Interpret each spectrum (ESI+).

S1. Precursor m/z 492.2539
408.2128 49% "C20H30N3O6+ (loss of CH8O4)"
341.1706 23% "C16H25N2O6+"
313.1744 28% "C15H25N2O5+"
295.1642 23% "C15H23N2O4+"
293.1488 73%
265.1541 100% "C14H21N2O3+"
230.1384 50% "C11H20NO4+"
164.1068 29% "C10H14NO+"
116.0704 58% "C5H10NO2+"
86.0964 39% "C5H12N+"
Assignment: Ion C21H38N3O10+, likely [M+H]+ of C21H37N3O10; structure open. RT 74 s.
Ranked candidates for C21H37N3O10 [M+H]+: CC(C)CC(NCC(=O)C(O)C(O)C(O)CO)C(=O)NC(C(=O)N1CCCC1C(=O)O)C(C)O (in silico), p=0.09; CCC(C)C(NCC(=O)C(O)C(O)C(O)CO)C(=O)NC(C(=O)N1CCCC1C(=O)O)C(C)O (in silico), p=0.05; other, p=0.86

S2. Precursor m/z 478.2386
394.2339 40%
299.1591 42% "C14H23N2O5+"
279.1331 69%
277.1902 60% "C16H25N2O2+"
251.1385 100% "C13H19N2O3+"
230.1384 76% "C11H20NO4+"
212.1278 64% "C11H18NO3+"
164.1068 47% "C10H14NO+"
116.0704 93% "C5H10NO2+"
86.0964 58% "C5H12N+"
Assignment: Ion C20H36N3O10+, likely [M+H]+ of C20H35N3O10; structure open. RT 74 s.
Ranked candidates for C20H35N3O10 [M+H]+: CC(C)CC(NC(=O)C(CO)NCC(=O)C(O)C(O)C(O)CO)C(=O)N1CCCC1C(=O)O (in silico), p=0.07; CCC(C)C(NC(=O)C(CO)NCC(=O)C(O)C(O)C(O)CO)C(=O)N1CCCC1C(=O)O (in silico), p=0.03; other, p=0.90

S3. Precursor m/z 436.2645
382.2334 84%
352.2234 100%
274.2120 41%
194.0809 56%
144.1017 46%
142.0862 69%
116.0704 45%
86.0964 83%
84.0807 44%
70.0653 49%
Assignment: Neutral losses: 3 H2O to 382.2334, C6H10O5 to 274.2120. Small ions: 116.0704 C5H10NO2+, 86.0964 C5H12N+, 84.0807 C5H10N+, 70.0653 C4H8N+. Candidate ion formulas, none certain: C19H38N3O8+, score 0.30. RT 77 s.

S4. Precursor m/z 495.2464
411.2024 55%
314.1487 58% "C17H20N3O3+"
228.1230 17% "C11H18NO4+"
207.1124 18% "C11H15N2O2+"
188.0698 20% "C11H10NO2+"
128.1067 28% "C7H14NO+"
86.0964 45% "C5H12N+"
84.0807 100% "C5H10N+"
82.0650 33% "C5H8N+"
81.0336 17% "C5H5O+"
Assignment: Ion C23H35N4O8+, likely [M+H]+ of C23H34N4O8; structure open. RT 80 s.

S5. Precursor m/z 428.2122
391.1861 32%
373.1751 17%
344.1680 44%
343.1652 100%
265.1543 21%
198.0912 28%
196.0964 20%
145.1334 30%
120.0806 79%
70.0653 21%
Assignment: Small ions: 120.0806 C8H10N+, 70.0653 C4H8N+. RT 81 s.

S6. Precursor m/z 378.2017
279.1330 5% "C14H19N2O4+ (loss of C5H9NO)"
263.1392 14% "C14H19N2O3+"
235.1438 64% "C13H19N2O2+"
137.0788 4%
136.0755 98% "C8H10NO+"
120.0806 11% "C8H10N+"
116.0704 100% "C5H10NO2+"
72.0809 35% "C4H10N+"
70.0653 19% "C4H8N+"
Assignment: [M+H]+ of C19H27N3O5; a weak lead is Tyr-Val-Pro, CC(C)C(NC(=O)C(N)Cc1ccc(O)cc1)C(=O)N1CCCC1C(=O)O or something close to it. Likely class: Carboxylic acids and derivatives. RT 82 s.
Ranked candidates for C19H27N3O5 [M+H]+: Val-Tyr-Pro, CC(C)C(N)C(=O)NC(Cc1ccc(O)cc1)C(=O)N1CCCC1C(=O)O, p=0.27; Tyr-Val-Pro, CC(C)C(NC(=O)C(N)Cc1ccc(O)cc1)C(=O)N1CCCC1C(=O)O, p=0.20; other, p=0.53

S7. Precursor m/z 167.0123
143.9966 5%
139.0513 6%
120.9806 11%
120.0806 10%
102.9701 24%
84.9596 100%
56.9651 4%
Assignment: Reads as calcium adduct ion (CaC5H7N2O2+). RT 83 s.

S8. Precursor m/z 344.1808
283.1741 17%
201.1231 43% "C9H17N2O3+"
200.1391 13% "C9H18N3O2+"
177.1121 9% "C8H17O4+"
133.0857 33%
116.0704 100% "C5H10NO2+"
89.0596 56% "C4H9O2+"
86.0964 33% "C5H12N+"
70.0653 32% "C4H8N+"
62.0604 17% "C2H8NO+"
Assignment: Ion C15H26N3O6+, likely [M+H]+ of C15H25N3O6; structure open. RT 83 s.
Ranked candidates for C15H25N3O6 [M+H]+: Asp-Leu-Pro, CC(C)CC(NC(=O)C(N)CC(=O)O)C(=O)N1CCCC1C(=O)O, p=0.06; Asp-Ile-Pro, CCC(C)C(NC(=O)C(N)CC(=O)O)C(=O)N1CCCC1C(=O)O, p=0.05; other, p=0.89

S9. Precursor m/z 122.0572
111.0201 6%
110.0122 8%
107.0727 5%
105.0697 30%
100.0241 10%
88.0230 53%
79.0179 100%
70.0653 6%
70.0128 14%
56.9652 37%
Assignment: Small ions: 70.0653 C4H8N+. RT 88 s.

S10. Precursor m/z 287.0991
287.0993 67% "C13H16N2NaO4+ precursor"
270.0728 14% "C13H13NNaO4+ (loss of NH3)"
143.1177 38%
142.1225 17%
123.0526 10% "C4H8N2NaO+"
117.0737 9%
116.0704 100% "C5H10NO2+"
86.0964 30% "C5H12N+"
84.0808 6% "C5H10N+"
70.0653 34% "C4H8N+"
Assignment: Tentatively Phenylacetylglutamine, NC(=O)CCC(NC(=O)Cc1ccccc1)C(=O)O (C13H16N2O4, [M+Na]+). RT 90 s.
Ranked candidates for C13H16N2O4 [M+Na]+: Phenylacetylglutamine, NC(=O)CCC(NC(=O)Cc1ccccc1)C(=O)O, p=0.62; other, p=0.38

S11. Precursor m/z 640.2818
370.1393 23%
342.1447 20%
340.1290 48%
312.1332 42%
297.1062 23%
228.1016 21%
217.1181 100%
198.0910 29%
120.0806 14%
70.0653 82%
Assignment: Small ions: 120.0806 C8H10N+, 70.0653 C4H8N+. RT 90 s.

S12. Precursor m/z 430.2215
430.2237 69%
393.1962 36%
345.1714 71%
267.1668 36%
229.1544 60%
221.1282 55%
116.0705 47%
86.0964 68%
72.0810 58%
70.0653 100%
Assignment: Small ions: 116.0705 C5H10NO2+, 86.0964 C5H12N+, 72.0810 C4H10N+, 70.0653 C4H8N+. RT 92 s.

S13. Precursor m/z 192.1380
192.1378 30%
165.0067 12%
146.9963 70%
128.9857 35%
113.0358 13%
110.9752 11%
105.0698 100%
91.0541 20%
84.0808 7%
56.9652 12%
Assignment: The ion is C12H18NO+. RT 92 s.

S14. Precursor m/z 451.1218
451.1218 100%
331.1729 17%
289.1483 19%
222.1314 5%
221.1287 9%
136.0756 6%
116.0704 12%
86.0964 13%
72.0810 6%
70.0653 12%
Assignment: Small ions: 116.0704 C5H10NO2+, 86.0964 C5H12N+, 72.0810 C4H10N+, 70.0653 C4H8N+. RT 93 s.

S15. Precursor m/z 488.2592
452.2386 49% "C22H34N3O7+ (loss of 2 H2O)"
404.2178 55% "C21H30N3O5+ (loss of CH8O4)"
309.1800 54% "C16H25N2O4+"
261.1593 41% "C15H21N2O2+"
230.1384 100% "C11H20NO4+"
213.1231 71% "C10H17N2O3+"
212.1280 44% "C11H18NO3+"
194.1173 32% "C11H16NO2+"
164.1068 27% "C10H14NO+"
70.0653 60% "C4H8N+"
Assignment: Ion C22H38N3O9+, likely [M+H]+ of C22H37N3O9; structure open. RT 93 s.
Ranked candidates for C22H37N3O9 [M+H]+: CC(C)CC(NCC(=O)C(O)C(O)C(O)CO)C(=O)N1CCCC1C(=O)N1CCCC1C(=O)O (in silico), p=0.09; CCC(C)C(NCC(=O)C(O)C(O)C(O)CO)C(=O)N1CCCC1C(=O)N1CCCC1C(=O)O (in silico), p=0.05; other, p=0.86

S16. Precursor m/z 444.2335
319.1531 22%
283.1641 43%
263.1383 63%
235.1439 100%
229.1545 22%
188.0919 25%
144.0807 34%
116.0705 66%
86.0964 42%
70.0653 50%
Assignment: Small ions: 144.0807 C10H10N+, 116.0705 C5H10NO2+, 86.0964 C5H12N+, 70.0653 C4H8N+. Candidate ion formulas, none certain: C20H34N3O8+, score 0.19. RT 94 s.

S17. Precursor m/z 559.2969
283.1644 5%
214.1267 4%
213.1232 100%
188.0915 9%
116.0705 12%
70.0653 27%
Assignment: Small ions: 116.0705 C5H10NO2+, 70.0653 C4H8N+. Candidate ion formulas, none certain: C25H43N4O10+, score 0.14. RT 94 s.

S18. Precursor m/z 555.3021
307.1647 5% "C16H23N2O4+"
279.1697 9% "C15H23N2O3+"
249.1596 7% "C14H21N2O2+"
216.1229 16% "C10H18NO4+"
214.1263 6%
213.1232 100% "C10H17N2O3+"
198.1119 6% "C10H16NO3+"
180.1018 6% "C10H14NO2+"
116.0705 12% "C5H10NO2+"
70.0653 31% "C4H8N+"
Assignment: Ion formula probably C26H43N4O9+. RT 96 s.

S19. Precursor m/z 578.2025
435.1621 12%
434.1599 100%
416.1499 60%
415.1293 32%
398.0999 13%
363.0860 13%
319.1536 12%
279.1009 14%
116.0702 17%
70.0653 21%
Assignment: Neutral losses: C6H10O5 to 416.1499. Small ions: 116.0702 C5H10NO2+, 70.0653 C4H8N+. RT 96 s.

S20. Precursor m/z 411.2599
214.1265 4%
213.1232 100% "C10H17N2O3+"
171.1490 7% "C9H19N2O+"
116.0705 17% "C5H10NO2+"
72.0809 12% "C4H10N+"
70.0653 44% "C4H8N+"
Assignment: [M+H]+ of C20H34N4O5; probably CC(C)C(N)C(=O)NC(C(=O)N1CCCC1C(=O)N1CCCC1C(=O)O)C(C)C or a near isomer. RT 97 s.
Ranked candidates for C20H34N4O5 [M+H]+: CC(C)C(N)C(=O)NC(C(=O)N1CCCC1C(=O)N1CCCC1C(=O)O)C(C)C, p=0.76; other, p=0.24

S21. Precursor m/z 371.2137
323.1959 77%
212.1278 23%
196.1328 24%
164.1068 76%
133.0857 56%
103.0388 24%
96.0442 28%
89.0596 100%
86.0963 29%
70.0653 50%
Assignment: Small ions: 103.0388 C4H7O3+, 89.0596 C4H9O2+, 86.0963 C5H12N+, 70.0653 C4H8N+. RT 98 s.

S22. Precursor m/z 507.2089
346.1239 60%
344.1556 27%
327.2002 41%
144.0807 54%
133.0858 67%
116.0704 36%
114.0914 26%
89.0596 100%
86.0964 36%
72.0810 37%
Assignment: Small ions: 144.0807 C10H10N+, 116.0704 C5H10NO2+, 114.0914 C6H12NO+, 89.0596 C4H9O2+, 86.0964 C5H12N+, 72.0810 C4H10N+. RT 98 s.

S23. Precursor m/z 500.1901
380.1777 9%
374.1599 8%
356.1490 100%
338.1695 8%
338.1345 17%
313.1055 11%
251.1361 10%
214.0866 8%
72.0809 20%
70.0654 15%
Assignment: Small ions: 72.0809 C4H10N+, 70.0654 C4H8N+. RT 98 s.

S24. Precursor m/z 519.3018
435.2603 40%
320.1959 29%
255.1334 56% "C12H19N2O4+"
223.1439 37% "C12H19N2O2+"
207.1126 91% "C11H15N2O2+"
195.1489 100% "C11H19N2O+"
179.1176 26% "C10H15N2O+"
129.1020 54% "C6H13N2O+"
116.0704 35% "C5H10NO2+"
84.0807 77% "C5H10N+"
Assignment: Ion C23H43N4O9+, likely [M+H]+ of C23H42N4O9; structure open. RT 99 s.

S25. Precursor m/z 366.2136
347.1677 29%
251.1503 99% "C12H19N4O2+"
223.1553 88% "C11H19N4O+"
219.1492 27% "C13H19N2O+"
178.1336 35% "C10H16N3+"
129.1021 27% "C6H13N2O+"
120.0806 69% "C8H10N+"
110.0712 100% "C5H8N3+"
86.0964 40% "C5H12N+"
70.0653 29% "C4H8N+"
Assignment: Ion C17H28N5O4+, likely [M+H]+ of C17H27N5O4; structure open. Likely class: Carboxylic acids and derivatives. RT 99 s.
Ranked candidates for C17H27N5O4 [M+H]+: CCC(C)C(NC(=O)C(N)Cc1cnc[nH]1)C(=O)N1CCCC1C(=O)O, p=0.17; CC(C)CC(NC(=O)C(N)Cc1cnc[nH]1)C(=O)N1CCCC1C(=O)O, p=0.16; other, p=0.67

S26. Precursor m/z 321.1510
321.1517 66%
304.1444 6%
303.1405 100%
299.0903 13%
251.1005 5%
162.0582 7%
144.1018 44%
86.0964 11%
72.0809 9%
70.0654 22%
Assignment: Neutral losses: H2O to 303.1405. Small ions: 86.0964 C5H12N+, 72.0809 C4H10N+, 70.0654 C4H8N+. RT 100 s.

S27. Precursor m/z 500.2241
500.2168 43% "C20H35N3NaO10+ precursor"
374.1588 9%
356.1488 100%
338.1343 19%
313.1050 12% "C18H17O5+"
268.0922 14% "C11H14N3O5+"
251.1361 10% "C11H20N2NaO3+"
214.0858 11% "C13H12NO2+"
72.0809 28% "C4H10N+"
70.0654 12% "C4H8N+"
Assignment: Ion formula probably C20H35N3NaO10+. RT 100 s.
Ranked candidates for C20H35N3O10 [M+Na]+: CC(C)CC(NC(=O)C(CO)NCC(=O)C(O)C(O)C(O)CO)C(=O)N1CCCC1C(=O)O (in silico), p=0.07; CCC(C)C(NC(=O)C(CO)NCC(=O)C(O)C(O)C(O)CO)C(=O)N1CCCC1C(=O)O (in silico), p=0.04; other, p=0.89

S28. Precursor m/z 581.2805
581.2790 100% "C25H42N4NaO10+ precursor"
461.2365 29%
419.2273 30%
348.1905 13%
322.1736 7% "C14H25N3NaO4+"
235.1054 13% "C10H16N2NaO3+"
228.0839 13% "C8H15NNaO5+"
138.0527 12% "C5H9NNaO2+"
86.0965 11% "C5H12N+"
70.0653 13% "C4H8N+"
Assignment: Ion C25H42N4NaO10+, likely [M+Na]+ of C25H42N4O10; structure open. RT 100 s.

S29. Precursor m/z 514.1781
310.1750 66% "C15H24N3O4+"
274.0679 10%
213.1232 86% "C10H17N2O3+"
195.1130 12% "C10H15N2O2+"
187.1073 19% "C8H15N2O3+"
126.0547 15% "C6H8NO2+"
116.0702 18% "C5H10NO2+"
98.0600 9% "C5H8NO+"
86.0967 13% "C5H12N+"
70.0653 100% "C4H8N+"
Assignment: Ion C21H32N5O6S2+, likely [M+H]+ of C21H31N5O6S2; structure open. RT 101 s.
Ranked candidates for C21H31N5O6S2 [M+H]+: NC1CSSCC(C(=O)N2CCCC2C(=O)N2CCCC2C(=O)N2CCCC2C(=O)O)NC1=O (in silico), p=0.15; other, p=0.85

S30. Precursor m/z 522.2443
341.1501 49% "C19H21N2O4+"
313.1541 100% "C18H21N2O3+"
216.1231 40% "C10H18NO4+"
164.1069 68% "C10H14NO+"
150.0915 40% "C9H12NO+"
136.0755 33% "C8H10NO+"
116.0705 74% "C5H10NO2+"
86.0965 36% "C5H12N+"
84.0807 37% "C5H10N+"
70.0653 44% "C4H8N+"
Assignment: Ion formula probably C25H36N3O9+. Another ion of the same compound would help confirm this. RT 102 s.

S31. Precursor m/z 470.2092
470.2099 100% "C19H33N3NaO9+ precursor"
356.1118 50%
350.1674 29% "C15H25N3NaO5+"
309.1178 22% "C12H21O9+"
308.1562 29% "C13H23N3NaO4+"
213.1232 73% "C10H17N2O3+"
130.0862 21% "C6H12NO2+"
116.0704 24% "C5H10NO2+"
86.0963 22% "C5H12N+"
70.0653 55% "C4H8N+"
Assignment: Ion formula probably C19H33N3NaO9+. Another ion of the same compound would help confirm this. RT 103 s.

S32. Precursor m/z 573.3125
307.1641 6% "C16H23N2O4+"
297.1797 6% "C15H25N2O4+"
279.1695 5% "C15H23N2O3+"
216.1228 17% "C10H18NO4+"
214.1265 4%
213.1231 100% "C10H17N2O3+"
198.1121 6% "C10H16NO3+"
116.0704 12% "C5H10NO2+"
70.0653 26% "C4H8N+"
Assignment: Ion formula probably C26H45N4O10+. RT 104 s.

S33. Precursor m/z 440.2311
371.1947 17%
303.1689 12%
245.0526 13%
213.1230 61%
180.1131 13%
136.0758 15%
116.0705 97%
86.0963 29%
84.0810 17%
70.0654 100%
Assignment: Small ions: 136.0758 C8H10NO+, 116.0705 C5H10NO2+, 86.0963 C5H12N+, 84.0810 C5H10N+, 70.0654 C4H8N+. RT 106 s.

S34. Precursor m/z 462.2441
378.2020 30% "C19H28N3O5+ (loss of CH8O4)"
301.1747 17% "C14H25N2O5+"
293.1486 15%
283.1644 61% "C14H23N2O4+"
265.1541 20% "C14H21N2O3+"
263.1385 72%
235.1438 100% "C13H19N2O2+"
212.1278 18% "C11H18NO3+"
188.0915 51% "C8H14NO4+"
116.0704 47% "C5H10NO2+"
Assignment: Ion C20H36N3O9+, likely [M+H]+ of C20H35N3O9; structure open. RT 106 s.
Ranked candidates for C20H35N3O9 [M+H]+: CC(C)CC(NC(=O)C(C)NCC(=O)C(O)C(O)C(O)CO)C(=O)N1CCCC1C(=O)O (in silico), p=0.07; CCC(C)C(NC(=O)C(C)NCC(=O)C(O)C(O)C(O)CO)C(=O)N1CCCC1C(=O)O (in silico), p=0.05; other, p=0.88

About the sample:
Organism or sample type: Homo sapiens
Acquired on: Q Exactive
Study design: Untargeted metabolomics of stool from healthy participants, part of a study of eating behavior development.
Clinical group: healthy
Material: stool
Method: C18 RP-UHPLC, Q Exactive, positive mode
Extract: ethanol-water (9:1)
Project: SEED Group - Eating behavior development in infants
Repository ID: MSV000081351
